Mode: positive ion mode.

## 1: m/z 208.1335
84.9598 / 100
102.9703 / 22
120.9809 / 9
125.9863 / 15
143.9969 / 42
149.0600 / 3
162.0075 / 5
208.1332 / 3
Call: Ion formula probably C12H18NO2+. Much of the strong signal is not assigned to this ion. RT 4.8 min.

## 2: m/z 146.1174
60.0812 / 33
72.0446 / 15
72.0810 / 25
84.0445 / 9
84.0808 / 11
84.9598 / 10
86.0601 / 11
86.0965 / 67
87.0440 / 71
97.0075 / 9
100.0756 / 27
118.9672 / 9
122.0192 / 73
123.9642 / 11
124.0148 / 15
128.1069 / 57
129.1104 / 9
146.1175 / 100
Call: Ion formula C7H16NO2+; adduct and structure open. RT 0.3 min.
Peaks:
m/z 146.1175 C7H16NO2+ (precursor)
m/z 128.1069 C7H14NO+ (H2O lost)
m/z 100.0756 C5H10NO+ (C2H6O lost)
m/z 87.0440 C4H7O2+ (C3H9N lost)
m/z 86.0965 C5H12N+ (C2H4O2 lost)
m/z 86.0601 C4H8NO+ (C3H8O lost)
m/z 84.0808 C5H10N+ (C2H6O2 lost)
m/z 84.0445 C4H6NO+ (C3H10O lost)
m/z 72.0810 C4H10N+ (C3H6O2 lost)
m/z 72.0446 C3H6NO+ (C4H10O lost)
m/z 60.0812 C3H10N+ (C4H6O2 lost)

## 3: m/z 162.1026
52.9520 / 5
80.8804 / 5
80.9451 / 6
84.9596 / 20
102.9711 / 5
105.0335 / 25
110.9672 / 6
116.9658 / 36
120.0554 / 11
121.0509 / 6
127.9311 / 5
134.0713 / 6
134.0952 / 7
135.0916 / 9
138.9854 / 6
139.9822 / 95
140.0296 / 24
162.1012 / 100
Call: Ion formula probably C9H12N3+. The call may need more than this one scan. RT 5.8 min.

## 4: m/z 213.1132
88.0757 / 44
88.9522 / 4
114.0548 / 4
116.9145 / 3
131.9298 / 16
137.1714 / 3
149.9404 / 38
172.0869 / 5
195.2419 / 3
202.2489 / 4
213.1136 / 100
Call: Unassigned. RT 7.2 min.

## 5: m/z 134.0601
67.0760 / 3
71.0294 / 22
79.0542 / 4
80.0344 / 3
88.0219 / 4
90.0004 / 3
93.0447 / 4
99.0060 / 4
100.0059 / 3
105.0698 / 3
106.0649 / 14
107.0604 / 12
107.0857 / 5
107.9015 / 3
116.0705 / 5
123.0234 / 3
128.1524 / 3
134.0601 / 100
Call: Ion formula probably C8H8NO+. RT 4.5 min.

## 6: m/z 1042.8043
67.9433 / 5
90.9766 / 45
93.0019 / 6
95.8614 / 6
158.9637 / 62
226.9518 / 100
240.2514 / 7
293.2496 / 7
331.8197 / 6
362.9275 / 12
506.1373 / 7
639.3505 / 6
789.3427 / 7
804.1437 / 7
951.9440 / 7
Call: Reads as salt cluster ion (C15H11O26F6Na14+). RT 7.5 min.

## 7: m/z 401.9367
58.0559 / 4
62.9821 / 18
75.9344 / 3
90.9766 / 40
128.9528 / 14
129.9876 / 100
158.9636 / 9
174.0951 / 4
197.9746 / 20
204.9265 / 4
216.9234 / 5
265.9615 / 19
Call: Likely inorganic or metal-containing ion. RT 7.4 min.

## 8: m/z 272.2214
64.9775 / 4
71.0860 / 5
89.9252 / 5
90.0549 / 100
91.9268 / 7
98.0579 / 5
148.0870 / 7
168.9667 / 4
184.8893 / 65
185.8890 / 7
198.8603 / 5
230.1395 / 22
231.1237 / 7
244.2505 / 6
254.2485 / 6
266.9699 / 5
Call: No confident match or formula. RT 8.7 min.

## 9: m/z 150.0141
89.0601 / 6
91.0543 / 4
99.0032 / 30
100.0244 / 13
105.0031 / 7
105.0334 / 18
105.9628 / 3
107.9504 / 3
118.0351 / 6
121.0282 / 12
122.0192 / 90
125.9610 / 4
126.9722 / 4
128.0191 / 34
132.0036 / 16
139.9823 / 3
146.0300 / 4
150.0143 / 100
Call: Reads as magnesium adduct ion (MgC4H7O3Na+). RT 2.3 min.

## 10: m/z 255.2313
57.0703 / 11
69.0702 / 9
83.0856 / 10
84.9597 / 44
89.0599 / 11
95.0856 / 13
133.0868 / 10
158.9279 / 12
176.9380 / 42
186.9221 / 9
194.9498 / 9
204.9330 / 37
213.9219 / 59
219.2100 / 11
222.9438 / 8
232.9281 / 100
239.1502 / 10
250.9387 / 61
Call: Ion formula probably C16H31O2+. Much of the strong signal is not assigned to this ion. RT 1.3 min.

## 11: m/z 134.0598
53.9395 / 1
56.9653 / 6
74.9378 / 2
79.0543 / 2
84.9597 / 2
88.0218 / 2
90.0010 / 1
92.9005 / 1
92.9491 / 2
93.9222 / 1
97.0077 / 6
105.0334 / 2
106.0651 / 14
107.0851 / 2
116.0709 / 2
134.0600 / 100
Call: C8H8NO+; most likely C8H7NO as [M+H]+. No structure assigned. RT 1.4 min.

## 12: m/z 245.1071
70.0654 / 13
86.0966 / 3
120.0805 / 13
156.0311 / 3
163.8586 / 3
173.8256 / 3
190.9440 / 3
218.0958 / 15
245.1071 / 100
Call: C17H13N2+; most likely C17H12N2 as [M+H]+. No structure assigned. RT 3.8 min.

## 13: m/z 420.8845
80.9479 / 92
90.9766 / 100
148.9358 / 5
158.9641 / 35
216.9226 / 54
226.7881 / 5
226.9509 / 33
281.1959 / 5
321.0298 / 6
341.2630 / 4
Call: Likely inorganic or metal-containing ion. RT 6.3 min.

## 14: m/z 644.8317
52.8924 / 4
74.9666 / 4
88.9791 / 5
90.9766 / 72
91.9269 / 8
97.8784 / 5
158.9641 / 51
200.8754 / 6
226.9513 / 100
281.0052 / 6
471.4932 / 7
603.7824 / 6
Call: Likely inorganic or metal-containing ion. RT 7.4 min.

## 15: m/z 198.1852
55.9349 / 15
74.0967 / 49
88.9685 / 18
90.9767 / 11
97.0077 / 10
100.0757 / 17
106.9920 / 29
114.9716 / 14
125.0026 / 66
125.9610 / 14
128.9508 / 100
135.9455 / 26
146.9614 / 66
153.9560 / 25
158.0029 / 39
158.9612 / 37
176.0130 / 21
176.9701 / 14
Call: Ion formula probably C12H24NO+. The call may need more than this one scan. Much of the strong signal is not assigned to this ion. RT 4.3 min.

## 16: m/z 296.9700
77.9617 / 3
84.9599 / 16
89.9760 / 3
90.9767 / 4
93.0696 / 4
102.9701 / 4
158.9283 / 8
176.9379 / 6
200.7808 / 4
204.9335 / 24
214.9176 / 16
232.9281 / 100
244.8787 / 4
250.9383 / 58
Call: Likely inorganic or metal-containing ion. RT 3.3 min.

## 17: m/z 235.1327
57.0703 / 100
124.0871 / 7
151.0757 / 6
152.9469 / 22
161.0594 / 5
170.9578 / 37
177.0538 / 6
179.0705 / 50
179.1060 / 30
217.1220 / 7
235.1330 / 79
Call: C14H19O3+; most likely C14H18O3 as [M+H]+. No structure assigned. RT 5.2 min.
Peaks:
m/z 235.1330 C14H19O3+ (precursor)
m/z 217.1220 C14H17O2+ (H2O lost)
m/z 179.1060 C11H15O2+ (C3H4O lost)
m/z 179.0705 C10H11O3+ (C4H8 lost)
m/z 177.0538 C10H9O3+ (C4H10 lost)
m/z 161.0594 C10H9O2+ (C4H10O lost)
m/z 151.0757 C9H11O2+ (C5H8O lost)
m/z 57.0703 C4H9+ (C10H10O3 lost)

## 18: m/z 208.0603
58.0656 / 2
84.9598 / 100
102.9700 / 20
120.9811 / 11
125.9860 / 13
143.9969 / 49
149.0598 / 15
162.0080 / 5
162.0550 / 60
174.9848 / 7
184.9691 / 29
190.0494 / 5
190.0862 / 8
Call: Reads as calcium adduct ion (CaC4H14N3O4+). RT 1.6 min.

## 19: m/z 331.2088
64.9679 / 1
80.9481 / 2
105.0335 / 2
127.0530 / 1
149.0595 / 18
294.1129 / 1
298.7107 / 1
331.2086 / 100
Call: Ion formula C15H32NaO6+; adduct and structure open. Another ion of the same compound would help confirm this. RT 3.4 min.

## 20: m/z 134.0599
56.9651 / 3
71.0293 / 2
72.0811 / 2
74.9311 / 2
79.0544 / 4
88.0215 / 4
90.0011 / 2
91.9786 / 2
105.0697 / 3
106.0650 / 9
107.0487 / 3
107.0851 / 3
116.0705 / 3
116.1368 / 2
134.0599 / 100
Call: C8H8NO+; most likely C8H7NO as [M+H]+. No structure assigned. RT 3.2 min.

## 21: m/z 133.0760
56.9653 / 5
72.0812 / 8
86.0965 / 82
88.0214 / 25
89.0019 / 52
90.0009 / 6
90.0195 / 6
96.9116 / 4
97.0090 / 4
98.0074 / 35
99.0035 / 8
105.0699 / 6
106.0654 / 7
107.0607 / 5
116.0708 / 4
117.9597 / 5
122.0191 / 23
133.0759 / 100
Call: Unassigned. RT 4.4 min.

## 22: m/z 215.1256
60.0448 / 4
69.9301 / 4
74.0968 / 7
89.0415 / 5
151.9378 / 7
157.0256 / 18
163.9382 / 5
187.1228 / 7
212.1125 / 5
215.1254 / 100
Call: Unassigned. RT 6.4 min.

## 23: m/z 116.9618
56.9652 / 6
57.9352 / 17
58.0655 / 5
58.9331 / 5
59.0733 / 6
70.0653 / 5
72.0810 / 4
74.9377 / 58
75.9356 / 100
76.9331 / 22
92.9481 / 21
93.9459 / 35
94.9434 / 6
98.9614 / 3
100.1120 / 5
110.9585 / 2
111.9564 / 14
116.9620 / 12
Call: Likely inorganic or metal-containing ion. RT 0.2 min.

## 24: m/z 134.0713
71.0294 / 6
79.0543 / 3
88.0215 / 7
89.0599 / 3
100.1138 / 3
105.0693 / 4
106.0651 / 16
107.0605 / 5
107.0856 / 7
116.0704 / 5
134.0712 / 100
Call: Ion formula C7H8N3+; adduct and structure open. RT 3.5 min.

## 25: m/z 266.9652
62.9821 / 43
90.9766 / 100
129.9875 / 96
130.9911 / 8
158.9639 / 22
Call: Likely inorganic or metal-containing ion. RT 9.4 min.

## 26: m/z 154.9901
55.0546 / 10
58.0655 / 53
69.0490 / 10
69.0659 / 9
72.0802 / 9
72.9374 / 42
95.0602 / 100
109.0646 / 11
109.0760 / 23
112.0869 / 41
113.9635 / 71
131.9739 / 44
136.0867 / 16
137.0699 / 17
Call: Reads as iron adduct ion (FeC4H7N2O+). A better scan would help confirm this. RT 9.0 min.

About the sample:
MS platform: Q Exactive
Study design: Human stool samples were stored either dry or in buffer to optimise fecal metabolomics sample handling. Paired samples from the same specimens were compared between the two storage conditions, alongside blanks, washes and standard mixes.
Run details: method: C18 RP UHPLC positive, Q Exactive; run type: blank
Study: Neurogerm Core buffer-stored samples.
